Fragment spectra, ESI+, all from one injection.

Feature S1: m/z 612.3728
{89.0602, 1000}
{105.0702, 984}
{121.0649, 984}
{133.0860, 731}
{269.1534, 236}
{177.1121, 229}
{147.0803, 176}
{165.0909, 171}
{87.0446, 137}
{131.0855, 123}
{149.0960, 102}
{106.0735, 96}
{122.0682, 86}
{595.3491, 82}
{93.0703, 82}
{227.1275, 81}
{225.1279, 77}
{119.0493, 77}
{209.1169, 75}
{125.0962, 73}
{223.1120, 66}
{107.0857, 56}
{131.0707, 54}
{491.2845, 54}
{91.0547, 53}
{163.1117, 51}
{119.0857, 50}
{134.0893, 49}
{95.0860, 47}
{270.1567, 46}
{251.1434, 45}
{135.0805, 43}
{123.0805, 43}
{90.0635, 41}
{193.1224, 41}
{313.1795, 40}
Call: Ion C32H54NO10+, likely [M+NH4]+ of C32H50O10; structure open. Confidence 0.89. RT 293 s.
Annotated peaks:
  m/z 87.0446 C4H7O2+
  m/z 89.0602 C4H9O2+
  m/z 91.0547 C7H7+
  m/z 93.0703 C7H9+
  m/z 95.0860 C7H11+
  m/z 105.0702 C8H9+
  m/z 107.0857 C8H11+
  m/z 119.0493 C8H7O+
  m/z 119.0857 C9H11+
  m/z 121.0649 C8H9O+
  m/z 131.0707 C6H11O3+
  m/z 131.0855 C10H11+
  m/z 133.0860 C6H13O3+
  m/z 147.0803 C10H11O+
  m/z 149.0960 C10H13O+
  m/z 163.1117 C11H15O+
  m/z 165.0909 C10H13O2+
  m/z 177.1121 C8H17O4+
  m/z 193.1224 C12H17O2+
  m/z 209.1169 C12H17O3+
  m/z 223.1120 C16H15O+
  m/z 225.1279 C16H17O+
  m/z 227.1275 C12H19O4+
  m/z 251.1434 C18H19O+
  m/z 269.1534 C18H21O2+
  m/z 313.1795 C20H25O3+
  m/z 491.2845 C24H43O10+ (C8H11N lost)
  m/z 595.3491 C32H51O10+ (NH3 lost)
Chance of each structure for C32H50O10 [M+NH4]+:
  CC(c1ccccc1)c1ccc(OCCOCCOCCOCCOCCOCCOCCOCCOCCO)cc1 (in silico) 9%
  OCCOCCOCCOCCOCCOCCOCCOCCOCCOc1ccccc1CCc1ccccc1 (in silico) 3%
  other 88%

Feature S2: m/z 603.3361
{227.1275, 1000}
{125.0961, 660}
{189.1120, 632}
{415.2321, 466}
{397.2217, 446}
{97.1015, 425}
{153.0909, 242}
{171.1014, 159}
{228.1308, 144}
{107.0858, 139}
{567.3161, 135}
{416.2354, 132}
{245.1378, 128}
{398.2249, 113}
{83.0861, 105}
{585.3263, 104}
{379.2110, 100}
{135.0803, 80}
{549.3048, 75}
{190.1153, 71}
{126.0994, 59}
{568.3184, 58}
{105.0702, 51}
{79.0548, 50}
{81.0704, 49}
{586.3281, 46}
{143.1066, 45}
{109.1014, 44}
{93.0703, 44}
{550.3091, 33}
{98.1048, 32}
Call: Tentative composition C30H51O12+. RT 293 s.
Annotated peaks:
  m/z 79.0548 C6H7+
  m/z 81.0704 C6H9+
  m/z 83.0861 C6H11+
  m/z 93.0703 C7H9+
  m/z 97.1015 C7H13+
  m/z 105.0702 C8H9+
  m/z 107.0858 C8H11+
  m/z 109.1014 C8H13+
  m/z 143.1066 C8H15O2+
  m/z 153.0909 C9H13O2+
  m/z 171.1014 C9H15O3+
  m/z 189.1120 C9H17O4+
  m/z 227.1275 C12H19O4+
  m/z 245.1378 C12H21O5+
  m/z 379.2110 C21H31O6+
  m/z 397.2217 C21H33O7+
  m/z 415.2321 C21H35O8+ (C9H16O4 lost)
  m/z 549.3048 C30H45O9+ (3 H2O lost)
  m/z 567.3161 C30H47O10+ (2 H2O lost)
  m/z 585.3263 C30H49O11+ (H2O lost)

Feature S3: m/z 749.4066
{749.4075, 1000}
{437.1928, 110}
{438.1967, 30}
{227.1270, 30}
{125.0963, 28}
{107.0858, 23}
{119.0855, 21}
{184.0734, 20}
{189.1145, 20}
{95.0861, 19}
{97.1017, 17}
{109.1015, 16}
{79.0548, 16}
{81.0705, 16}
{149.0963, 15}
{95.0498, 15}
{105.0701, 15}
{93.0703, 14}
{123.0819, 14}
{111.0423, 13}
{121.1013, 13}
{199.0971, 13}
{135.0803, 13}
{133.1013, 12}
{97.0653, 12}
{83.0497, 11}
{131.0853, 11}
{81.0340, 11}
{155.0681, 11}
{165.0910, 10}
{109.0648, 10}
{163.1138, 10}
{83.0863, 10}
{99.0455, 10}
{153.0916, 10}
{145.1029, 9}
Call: Ion C38H62NaO13+, likely [M+Na]+ of C38H62O13; structure open. This ion alone may not settle the call. Confidence 0.78. RT 294 s.
Annotated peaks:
  m/z 79.0548 C6H7+
  m/z 81.0340 C5H5O+
  m/z 81.0705 C6H9+
  m/z 83.0497 C5H7O+
  m/z 83.0863 C6H11+
  m/z 93.0703 C7H9+
  m/z 95.0498 C6H7O+
  m/z 95.0861 C7H11+
  m/z 97.0653 C6H9O+
  m/z 97.1017 C7H13+
  m/z 105.0701 C8H9+
  m/z 107.0858 C8H11+
  m/z 109.0648 C7H9O+
  m/z 109.1015 C8H13+
  m/z 111.0423 C4H8NaO2+
  m/z 119.0855 C9H11+
  m/z 121.1013 C9H13+
  m/z 131.0853 C10H11+
  m/z 133.1013 C10H13+
  m/z 149.0963 C10H13O+
  m/z 153.0916 C9H13O2+
  m/z 155.0681 C6H12NaO3+
  m/z 165.0910 C10H13O2+
  m/z 184.0734 C9H12O4+•
  m/z 199.0971 C10H15O4+
  m/z 227.1270 C12H19O4+
  m/z 749.4075 C38H62NaO13+ (precursor)

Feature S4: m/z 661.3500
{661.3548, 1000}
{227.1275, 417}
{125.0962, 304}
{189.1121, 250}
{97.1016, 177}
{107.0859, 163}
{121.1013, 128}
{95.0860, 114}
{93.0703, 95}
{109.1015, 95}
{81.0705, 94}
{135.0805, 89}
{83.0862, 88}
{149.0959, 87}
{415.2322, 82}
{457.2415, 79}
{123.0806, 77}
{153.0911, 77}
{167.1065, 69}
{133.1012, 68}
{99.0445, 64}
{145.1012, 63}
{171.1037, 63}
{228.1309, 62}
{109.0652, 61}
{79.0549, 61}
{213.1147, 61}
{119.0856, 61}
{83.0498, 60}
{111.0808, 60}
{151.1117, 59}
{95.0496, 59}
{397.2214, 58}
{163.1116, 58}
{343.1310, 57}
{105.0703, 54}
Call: By mass alone: 151.1117 C10H15O+, 149.0959 C10H13O+, 145.1012 C11H13+, 133.1012 C10H13+, 121.1013 C9H13+, 119.0856 C9H11+, 111.0808 C7H11O+, 109.1015 C8H13+, 109.0652 C7H9O+, 107.0859 C8H11+, 105.0703 C8H9+, 99.0445 C5H7O2+, 97.1016 C7H13+, 95.0860 C7H11+, 95.0496 C6H7O+, 93.0703 C7H9+, 83.0862 C6H11+, 83.0498 C5H7O+, 81.0705 C6H9+, 79.0549 C6H7+. Tentative formulas, best first: C36H54O9P+ (100% of fragment height). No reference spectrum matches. RT 295 s.

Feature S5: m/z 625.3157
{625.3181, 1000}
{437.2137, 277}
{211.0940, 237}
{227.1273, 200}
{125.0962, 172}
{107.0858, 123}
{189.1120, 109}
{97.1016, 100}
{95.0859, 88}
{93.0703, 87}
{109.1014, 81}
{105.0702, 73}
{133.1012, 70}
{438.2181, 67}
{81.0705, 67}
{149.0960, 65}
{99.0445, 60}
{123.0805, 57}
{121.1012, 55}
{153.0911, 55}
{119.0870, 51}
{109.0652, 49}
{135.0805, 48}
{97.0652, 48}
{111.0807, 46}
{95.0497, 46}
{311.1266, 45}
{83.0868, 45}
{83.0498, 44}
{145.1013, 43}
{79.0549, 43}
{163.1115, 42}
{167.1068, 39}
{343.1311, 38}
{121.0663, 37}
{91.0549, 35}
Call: Tentative composition C30H50NaO12+. RT 295 s.
Annotated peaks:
  m/z 79.0549 C6H7+
  m/z 81.0705 C6H9+
  m/z 83.0498 C5H7O+
  m/z 91.0549 C7H7+
  m/z 93.0703 C7H9+
  m/z 95.0497 C6H7O+
  m/z 95.0859 C7H11+
  m/z 97.0652 C6H9O+
  m/z 97.1016 C7H13+
  m/z 99.0445 C5H7O2+
  m/z 105.0702 C8H9+
  m/z 107.0858 C8H11+
  m/z 109.0652 C7H9O+
  m/z 109.1014 C8H13+
  m/z 111.0807 C7H11O+
  m/z 121.1012 C9H13+
  m/z 133.1012 C10H13+
  m/z 145.1013 C11H13+
  m/z 149.0960 C10H13O+
  m/z 153.0911 C9H13O2+
  m/z 163.1115 C11H15O+
  m/z 167.1068 C10H15O2+
  m/z 189.1120 C9H17O4+
  m/z 211.0940 C9H16NaO4+
  m/z 227.1273 C12H19O4+
  m/z 437.2137 C21H34NaO8+ (C9H16O4 lost)
  m/z 625.3181 C30H50NaO12+ (precursor)

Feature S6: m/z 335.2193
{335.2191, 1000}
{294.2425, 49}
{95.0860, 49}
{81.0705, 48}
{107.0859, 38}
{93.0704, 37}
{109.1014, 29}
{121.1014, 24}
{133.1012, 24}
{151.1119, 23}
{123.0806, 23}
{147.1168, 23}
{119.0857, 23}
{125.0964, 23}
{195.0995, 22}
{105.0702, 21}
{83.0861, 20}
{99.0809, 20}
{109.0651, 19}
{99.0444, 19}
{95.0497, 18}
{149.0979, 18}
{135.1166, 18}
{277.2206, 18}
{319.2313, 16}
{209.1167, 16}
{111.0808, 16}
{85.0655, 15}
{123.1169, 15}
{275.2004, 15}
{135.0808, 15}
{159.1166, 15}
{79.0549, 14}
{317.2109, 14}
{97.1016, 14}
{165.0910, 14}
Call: Composition C18H32NaO4+; not identified further. Confidence 0.93. RT 296 s.
Annotated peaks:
  m/z 79.0549 C6H7+
  m/z 81.0705 C6H9+
  m/z 83.0861 C6H11+
  m/z 85.0655 C5H9O+
  m/z 93.0704 C7H9+
  m/z 95.0497 C6H7O+
  m/z 95.0860 C7H11+
  m/z 97.1016 C7H13+
  m/z 99.0444 C5H7O2+
  m/z 99.0809 C6H11O+
  m/z 105.0702 C8H9+
  m/z 107.0859 C8H11+
  m/z 109.0651 C7H9O+
  m/z 109.1014 C8H13+
  m/z 111.0808 C7H11O+
  m/z 119.0857 C9H11+
  m/z 121.1014 C9H13+
  m/z 123.1169 C9H15+
  m/z 133.1012 C10H13+
  m/z 135.1166 C10H15+
  m/z 147.1168 C11H15+ (C7H17NaO4 lost)
  m/z 151.1119 C10H15O+ (C8H17NaO3 lost)
  m/z 159.1166 C12H15+ (C6H17NaO4 lost)
  m/z 165.0910 C10H13O2+ (C8H19NaO2 lost)
  m/z 195.0995 C9H16NaO3+ (C9H16O lost)
  m/z 209.1167 C12H17O3+ (C6H15NaO lost)
  m/z 275.2004 C18H27O2+ (H5NaO2 lost)
  m/z 335.2191 C18H32NaO4+ (precursor)

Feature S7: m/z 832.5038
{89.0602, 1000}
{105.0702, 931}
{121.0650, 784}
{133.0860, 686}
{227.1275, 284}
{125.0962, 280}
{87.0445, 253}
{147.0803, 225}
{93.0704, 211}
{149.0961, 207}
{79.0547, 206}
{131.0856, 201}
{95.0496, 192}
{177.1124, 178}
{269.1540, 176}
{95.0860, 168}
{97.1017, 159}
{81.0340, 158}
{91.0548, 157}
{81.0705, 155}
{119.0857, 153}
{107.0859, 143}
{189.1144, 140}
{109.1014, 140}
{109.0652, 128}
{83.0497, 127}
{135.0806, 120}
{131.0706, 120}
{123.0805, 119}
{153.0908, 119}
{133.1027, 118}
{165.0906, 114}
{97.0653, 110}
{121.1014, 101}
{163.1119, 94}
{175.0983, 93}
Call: Tentative composition C42H74NO15+. Confidence 0.64. RT 296 s.
Annotated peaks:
  m/z 79.0547 C6H7+
  m/z 81.0340 C5H5O+
  m/z 81.0705 C6H9+
  m/z 83.0497 C5H7O+
  m/z 87.0445 C4H7O2+
  m/z 89.0602 C4H9O2+
  m/z 91.0548 C7H7+
  m/z 93.0704 C7H9+
  m/z 95.0496 C6H7O+
  m/z 95.0860 C7H11+
  m/z 97.0653 C6H9O+
  m/z 97.1017 C7H13+
  m/z 105.0702 C8H9+
  m/z 107.0859 C8H11+
  m/z 109.0652 C7H9O+
  m/z 109.1014 C8H13+
  m/z 119.0857 C9H11+
  m/z 121.0650 C8H9O+
  m/z 121.1014 C9H13+
  m/z 131.0706 C6H11O3+
  m/z 131.0856 C10H11+
  m/z 133.0860 C6H13O3+
  m/z 147.0803 C10H11O+
  m/z 149.0961 C10H13O+
  m/z 153.0908 C9H13O2+
  m/z 163.1119 C11H15O+
  m/z 165.0906 C10H13O2+
  m/z 177.1124 C8H17O4+
  m/z 189.1144 C12H15NO+•
  m/z 227.1275 C12H19O4+
  m/z 269.1540 C18H21O2+

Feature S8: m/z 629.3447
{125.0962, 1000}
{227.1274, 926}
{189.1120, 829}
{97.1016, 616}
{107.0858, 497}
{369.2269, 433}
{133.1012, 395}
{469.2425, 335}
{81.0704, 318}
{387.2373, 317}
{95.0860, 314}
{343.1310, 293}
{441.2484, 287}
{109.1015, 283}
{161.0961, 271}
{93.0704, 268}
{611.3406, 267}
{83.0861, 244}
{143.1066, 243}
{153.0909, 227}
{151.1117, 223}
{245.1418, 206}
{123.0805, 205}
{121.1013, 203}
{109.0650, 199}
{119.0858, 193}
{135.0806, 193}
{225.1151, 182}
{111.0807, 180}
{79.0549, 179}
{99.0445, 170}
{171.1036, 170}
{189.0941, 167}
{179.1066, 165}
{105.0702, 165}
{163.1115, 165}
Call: By mass alone: 151.1117 C10H15O+, 143.1066 C8H15O2+, 133.1012 C10H13+, 121.1013 C9H13+, 119.0858 C9H11+, 111.0807 C7H11O+, 109.1015 C8H13+, 109.0650 C7H9O+, 107.0858 C8H11+, 105.0702 C8H9+, 99.0445 C5H7O2+, 97.1016 C7H13+, 95.0860 C7H11+, 93.0704 C7H9+, 83.0861 C6H11+, 81.0704 C6H9+, 79.0549 C6H7+. Tentative formulas, best first: C32H54O10P+ (96% of fragment height). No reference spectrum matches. RT 296 s.

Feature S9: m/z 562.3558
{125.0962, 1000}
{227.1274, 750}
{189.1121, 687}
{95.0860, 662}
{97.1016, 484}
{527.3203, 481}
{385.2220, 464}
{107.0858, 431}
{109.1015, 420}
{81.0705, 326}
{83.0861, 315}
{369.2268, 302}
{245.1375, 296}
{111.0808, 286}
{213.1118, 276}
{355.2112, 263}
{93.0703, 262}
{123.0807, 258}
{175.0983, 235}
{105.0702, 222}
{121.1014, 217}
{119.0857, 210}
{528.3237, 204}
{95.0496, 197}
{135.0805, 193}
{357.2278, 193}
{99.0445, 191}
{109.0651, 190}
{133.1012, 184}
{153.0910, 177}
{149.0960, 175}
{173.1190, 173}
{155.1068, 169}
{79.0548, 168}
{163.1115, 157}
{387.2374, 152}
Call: Tentative composition C28H52NO10+. RT 297 s.
Annotated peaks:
  m/z 79.0548 C6H7+
  m/z 81.0705 C6H9+
  m/z 83.0861 C6H11+
  m/z 93.0703 C7H9+
  m/z 95.0496 C6H7O+
  m/z 95.0860 C7H11+
  m/z 97.1016 C7H13+
  m/z 99.0445 C5H7O2+
  m/z 105.0702 C8H9+
  m/z 107.0858 C8H11+
  m/z 109.0651 C7H9O+
  m/z 109.1015 C8H13+
  m/z 111.0808 C7H11O+
  m/z 119.0857 C9H11+
  m/z 121.1014 C9H13+
  m/z 133.1012 C10H13+
  m/z 149.0960 C10H13O+
  m/z 153.0910 C9H13O2+
  m/z 155.1068 C9H15O2+
  m/z 163.1115 C11H15O+
  m/z 189.1121 C9H17O4+
  m/z 213.1118 C11H17O4+
  m/z 227.1274 C12H19O4+
  m/z 245.1375 C12H21O5+
  m/z 355.2112 C19H31O6+
  m/z 357.2278 C19H33O6+
  m/z 369.2268 C20H33O6+ (C8H19NO4 lost)
  m/z 385.2220 C20H33O7+ (C8H19NO3 lost)
  m/z 387.2374 C20H35O7+ (C8H17NO3 lost)
  m/z 527.3203 C28H47O9+ (H2O + NH3 lost)

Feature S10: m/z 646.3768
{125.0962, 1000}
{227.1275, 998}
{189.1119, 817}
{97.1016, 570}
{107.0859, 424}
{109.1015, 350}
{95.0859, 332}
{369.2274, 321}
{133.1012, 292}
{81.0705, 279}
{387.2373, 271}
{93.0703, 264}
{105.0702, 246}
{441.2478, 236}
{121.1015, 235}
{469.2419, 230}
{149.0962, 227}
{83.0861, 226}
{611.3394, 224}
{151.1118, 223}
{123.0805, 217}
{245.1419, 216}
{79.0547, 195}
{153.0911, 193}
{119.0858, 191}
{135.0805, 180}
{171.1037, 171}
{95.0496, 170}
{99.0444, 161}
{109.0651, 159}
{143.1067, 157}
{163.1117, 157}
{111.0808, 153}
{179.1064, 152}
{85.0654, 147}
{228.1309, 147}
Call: Tentative composition C32H56NO12+. This ion alone may not settle the call. Confidence 0.52. RT 297 s.
Annotated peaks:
  m/z 79.0547 C6H7+
  m/z 81.0705 C6H9+
  m/z 83.0861 C6H11+
  m/z 85.0654 C5H9O+
  m/z 93.0703 C7H9+
  m/z 95.0496 C6H7O+
  m/z 95.0859 C7H11+
  m/z 97.1016 C7H13+
  m/z 99.0444 C5H7O2+
  m/z 105.0702 C8H9+
  m/z 107.0859 C8H11+
  m/z 109.0651 C7H9O+
  m/z 109.1015 C8H13+
  m/z 111.0808 C7H11O+
  m/z 119.0858 C9H11+
  m/z 121.1015 C9H13+
  m/z 133.1012 C10H13+
  m/z 143.1067 C8H15O2+
  m/z 149.0962 C10H13O+
  m/z 151.1118 C10H15O+
  m/z 153.0911 C9H13O2+
  m/z 163.1117 C11H15O+
  m/z 171.1037 C12H13N+•
  m/z 179.1064 C11H15O2+
  m/z 189.1119 C9H17O4+
  m/z 227.1275 C12H19O4+
  m/z 245.1419 C15H19NO2+•
  m/z 369.2274 C20H33O6+
  m/z 387.2373 C20H35O7+
  m/z 441.2478 C23H37O8+
  m/z 469.2419 C24H37O9+ (C8H19NO3 lost)

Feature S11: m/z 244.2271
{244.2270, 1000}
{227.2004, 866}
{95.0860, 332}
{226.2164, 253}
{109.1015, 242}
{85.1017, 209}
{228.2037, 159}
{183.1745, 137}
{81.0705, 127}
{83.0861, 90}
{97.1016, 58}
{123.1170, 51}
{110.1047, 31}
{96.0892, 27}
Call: [M+H]+ of C14H29NO2; a weak lead is N-lauroylethanolamine, CCCCCCCCCCCC(=O)NCCO or something close to it. Class: Organonitrogen compounds. Confidence 0.52. RT 297 s.
Annotated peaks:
  m/z 81.0705 C6H9+ (C8H21NO2 lost)
  m/z 83.0861 C6H11+ (C8H19NO2 lost)
  m/z 85.1017 C6H13+ (C8H17NO2 lost)
  m/z 95.0860 C7H11+ (C7H19NO2 lost)
  m/z 97.1016 C7H13+ (C7H17NO2 lost)
  m/z 109.1015 C8H13+ (C6H17NO2 lost)
  m/z 123.1170 C9H15+ (C5H15NO2 lost)
  m/z 183.1745 C12H23O+ (C2H7NO lost)
  m/z 226.2164 C14H28NO+ (H2O lost)
  m/z 227.2004 C14H27O2+ (NH3 lost)
  m/z 244.2270 C14H30NO2+ (precursor)
Chance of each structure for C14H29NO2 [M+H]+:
  N-lauroylethanolamine, CCCCCCCCCCCC(=O)NCCO 52%
  N-(3-hydroxypropyl)undecanamide, CCCCCCCCCCC(=O)NCCCO 11%
  2-aminoethyl dodecanoate, CCCCCCCCCCCC(=O)OCCN 5%
  other 32%

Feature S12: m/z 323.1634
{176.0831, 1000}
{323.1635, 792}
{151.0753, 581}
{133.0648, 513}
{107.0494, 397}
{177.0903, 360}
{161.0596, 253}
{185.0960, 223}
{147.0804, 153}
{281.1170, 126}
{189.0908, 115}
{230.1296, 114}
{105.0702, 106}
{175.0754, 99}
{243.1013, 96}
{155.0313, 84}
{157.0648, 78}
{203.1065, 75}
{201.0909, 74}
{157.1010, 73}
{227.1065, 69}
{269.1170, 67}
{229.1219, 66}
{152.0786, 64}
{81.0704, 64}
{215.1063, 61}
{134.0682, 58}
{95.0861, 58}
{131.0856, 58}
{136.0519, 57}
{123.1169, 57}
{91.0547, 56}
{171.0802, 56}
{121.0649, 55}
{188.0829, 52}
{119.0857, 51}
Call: Losses from the precursor: C3H6 to 281.1170. Tentative formulas, best first: C21H23O3+ (90% of fragment height). Under C21H23O3+: peaks explained: 281.1170 C18H17O3+, 269.1170 C17H17O3+, 243.1013 C15H15O3+, 229.1219 C15H17O2+, 227.1065 C15H15O2+, 215.1063 C14H15O2+, 203.1065 C13H15O2+, 201.0909 C13H13O2+, 189.0908 C12H13O2+, 185.0960 C13H13O+, 177.0903 C11H13O2+, 175.0754 C11H11O2+, 171.0802 C12H11O+, 161.0596 C10H9O2+, 157.1010 C12H13+, 157.0648 C11H9O+, 151.0753 C9H11O2+, 147.0804 C10H11O+, 133.0648 C9H9O+, 131.0856 C10H11+, 123.1169 C9H15+, 121.0649 C8H9O+, 119.0857 C9H11+, 107.0494 C7H7O+, 105.0702 C8H9+, 95.0861 C7H11+, 91.0547 C7H7+, 81.0704 C6H9+. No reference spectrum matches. RT 298 s.

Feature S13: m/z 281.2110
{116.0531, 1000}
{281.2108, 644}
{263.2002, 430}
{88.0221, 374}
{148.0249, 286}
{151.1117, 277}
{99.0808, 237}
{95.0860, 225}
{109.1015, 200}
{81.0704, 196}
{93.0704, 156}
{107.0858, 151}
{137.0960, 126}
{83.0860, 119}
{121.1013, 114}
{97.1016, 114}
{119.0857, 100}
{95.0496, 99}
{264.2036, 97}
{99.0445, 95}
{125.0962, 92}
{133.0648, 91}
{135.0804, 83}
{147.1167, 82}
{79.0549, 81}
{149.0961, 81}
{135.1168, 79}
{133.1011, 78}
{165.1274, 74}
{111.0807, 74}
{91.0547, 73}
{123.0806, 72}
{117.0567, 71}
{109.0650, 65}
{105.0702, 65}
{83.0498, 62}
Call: Ion C17H29O3+, likely [M+H]+ of C17H28O3; structure open. Confidence 0.83. RT 298 s.
Annotated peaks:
  m/z 79.0549 C6H7+
  m/z 81.0704 C6H9+
  m/z 83.0498 C5H7O+ (C12H22O2 lost)
  m/z 83.0860 C6H11+ (C11H18O3 lost)
  m/z 91.0547 C7H7+ (C10H22O3 lost)
  m/z 93.0704 C7H9+ (C10H20O3 lost)
  m/z 95.0496 C6H7O+ (C11H22O2 lost)
  m/z 95.0860 C7H11+ (C10H18O3 lost)
  m/z 97.1016 C7H13+ (C10H16O3 lost)
  m/z 99.0445 C5H7O2+ (C12H22O lost)
  m/z 99.0808 C6H11O+ (C11H18O2 lost)
  m/z 105.0702 C8H9+ (C9H20O3 lost)
  m/z 107.0858 C8H11+ (C9H18O3 lost)
  m/z 109.0650 C7H9O+ (C10H20O2 lost)
  m/z 109.1015 C8H13+ (C9H16O3 lost)
  m/z 111.0807 C7H11O+ (C10H18O2 lost)
  m/z 119.0857 C9H11+ (C8H18O3 lost)
  m/z 121.1013 C9H13+ (C8H16O3 lost)
  m/z 133.0648 C9H9O+ (C8H20O2 lost)
  m/z 133.1011 C10H13+ (C7H16O3 lost)
  m/z 135.1168 C10H15+ (C7H14O3 lost)
  m/z 137.0960 C9H13O+ (C8H16O2 lost)
  m/z 147.1167 C11H15+ (C6H14O3 lost)
  m/z 149.0961 C10H13O+ (C7H16O2 lost)
  m/z 151.1117 C10H15O+ (C7H14O2 lost)
  m/z 165.1274 C11H17O+ (C6H12O2 lost)
  m/z 263.2002 C17H27O2+ (H2O lost)
  m/z 281.2108 C17H29O3+ (precursor)

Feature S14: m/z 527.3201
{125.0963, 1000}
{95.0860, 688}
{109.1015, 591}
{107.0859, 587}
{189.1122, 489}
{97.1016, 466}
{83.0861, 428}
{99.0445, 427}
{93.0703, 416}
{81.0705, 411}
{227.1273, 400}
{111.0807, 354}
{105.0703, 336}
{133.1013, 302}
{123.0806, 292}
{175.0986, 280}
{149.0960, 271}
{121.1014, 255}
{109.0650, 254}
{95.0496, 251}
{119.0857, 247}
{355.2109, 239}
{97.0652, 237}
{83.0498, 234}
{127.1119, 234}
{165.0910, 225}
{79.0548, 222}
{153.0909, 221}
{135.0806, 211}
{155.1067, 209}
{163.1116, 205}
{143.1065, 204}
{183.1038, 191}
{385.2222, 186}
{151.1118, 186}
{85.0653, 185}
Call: Tentative composition C28H47O9+. This ion alone may not settle the call. Confidence 0.54. RT 298 s.
Annotated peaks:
  m/z 79.0548 C6H7+
  m/z 81.0705 C6H9+
  m/z 83.0498 C5H7O+
  m/z 83.0861 C6H11+
  m/z 85.0653 C5H9O+
  m/z 93.0703 C7H9+
  m/z 95.0496 C6H7O+
  m/z 95.0860 C7H11+
  m/z 97.0652 C6H9O+
  m/z 97.1016 C7H13+
  m/z 99.0445 C5H7O2+
  m/z 105.0703 C8H9+
  m/z 107.0859 C8H11+
  m/z 109.0650 C7H9O+
  m/z 109.1015 C8H13+
  m/z 111.0807 C7H11O+
  m/z 119.0857 C9H11+
  m/z 121.1014 C9H13+
  m/z 127.1119 C8H15O+
  m/z 133.1013 C10H13+
  m/z 143.1065 C8H15O2+
  m/z 149.0960 C10H13O+
  m/z 151.1118 C10H15O+
  m/z 153.0909 C9H13O2+
  m/z 155.1067 C9H15O2+
  m/z 163.1116 C11H15O+
  m/z 165.0910 C10H13O2+
  m/z 189.1122 C9H17O4+
  m/z 227.1273 C12H19O4+
  m/z 355.2109 C19H31O6+ (C9H16O3 lost)
  m/z 385.2222 C20H33O7+ (C8H14O2 lost)

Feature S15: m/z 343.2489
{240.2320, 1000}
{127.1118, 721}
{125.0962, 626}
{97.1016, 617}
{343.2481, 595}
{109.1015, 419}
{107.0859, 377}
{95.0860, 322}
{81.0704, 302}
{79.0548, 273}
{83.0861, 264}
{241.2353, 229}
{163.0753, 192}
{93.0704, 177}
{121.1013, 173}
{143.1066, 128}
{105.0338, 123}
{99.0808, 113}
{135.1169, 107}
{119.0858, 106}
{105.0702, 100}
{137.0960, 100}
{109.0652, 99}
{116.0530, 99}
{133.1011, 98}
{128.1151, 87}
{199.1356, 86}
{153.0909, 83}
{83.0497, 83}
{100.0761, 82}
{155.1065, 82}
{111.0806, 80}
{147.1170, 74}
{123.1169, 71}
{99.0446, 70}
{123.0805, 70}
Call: Tentative composition C19H35O5+. A better scan would help confirm this. Confidence 0.85. RT 298 s.
Annotated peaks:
  m/z 79.0548 C6H7+
  m/z 81.0704 C6H9+
  m/z 83.0497 C5H7O+
  m/z 83.0861 C6H11+
  m/z 93.0704 C7H9+
  m/z 95.0860 C7H11+
  m/z 97.1016 C7H13+
  m/z 99.0446 C5H7O2+
  m/z 99.0808 C6H11O+
  m/z 105.0338 C7H5O+
  m/z 105.0702 C8H9+
  m/z 107.0859 C8H11+
  m/z 109.0652 C7H9O+
  m/z 109.1015 C8H13+
  m/z 111.0806 C7H11O+
  m/z 119.0858 C9H11+
  m/z 121.1013 C9H13+
  m/z 123.1169 C9H15+
  m/z 127.1118 C8H15O+
  m/z 133.1011 C10H13+
  m/z 135.1169 C10H15+
  m/z 137.0960 C9H13O+
  m/z 143.1066 C8H15O2+
  m/z 147.1170 C11H15+ (C8H20O5 lost)
  m/z 153.0909 C9H13O2+ (C10H22O3 lost)
  m/z 155.1065 C9H15O2+ (C10H20O3 lost)
  m/z 163.0753 C10H11O2+ (C9H24O3 lost)
  m/z 343.2481 C19H35O5+ (precursor)

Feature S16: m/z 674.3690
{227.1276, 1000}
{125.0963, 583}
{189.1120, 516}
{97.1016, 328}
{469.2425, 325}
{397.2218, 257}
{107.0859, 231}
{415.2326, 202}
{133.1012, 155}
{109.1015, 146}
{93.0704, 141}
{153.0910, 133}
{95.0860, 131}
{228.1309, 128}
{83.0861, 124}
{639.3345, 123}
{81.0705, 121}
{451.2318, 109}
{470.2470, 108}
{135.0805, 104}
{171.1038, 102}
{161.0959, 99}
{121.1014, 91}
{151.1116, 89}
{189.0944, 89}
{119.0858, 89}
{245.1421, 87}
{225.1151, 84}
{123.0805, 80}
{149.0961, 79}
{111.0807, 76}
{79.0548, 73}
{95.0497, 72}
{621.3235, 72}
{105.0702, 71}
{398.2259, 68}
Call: By mass alone: 151.1116 C10H15O+, 149.0961 C10H13O+, 133.1012 C10H13+, 121.1014 C9H13+, 119.0858 C9H11+, 111.0807 C7H11O+, 109.1015 C8H13+, 107.0859 C8H11+, 105.0702 C8H9+, 97.1016 C7H13+, 95.0860 C7H11+, 95.0497 C6H7O+, 93.0704 C7H9+, 83.0861 C6H11+, 81.0705 C6H9+, 79.0548 C6H7+. Formula: undetermined. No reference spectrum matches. RT 298 s.

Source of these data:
Listed for the study as a whole: Homo sapiens, environmental samples
Mass spectrometer: Orbitrap (Q-Exactive)
Study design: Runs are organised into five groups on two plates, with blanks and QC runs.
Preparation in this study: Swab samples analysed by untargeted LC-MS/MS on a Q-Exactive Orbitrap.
Sample: material: swab
Accession: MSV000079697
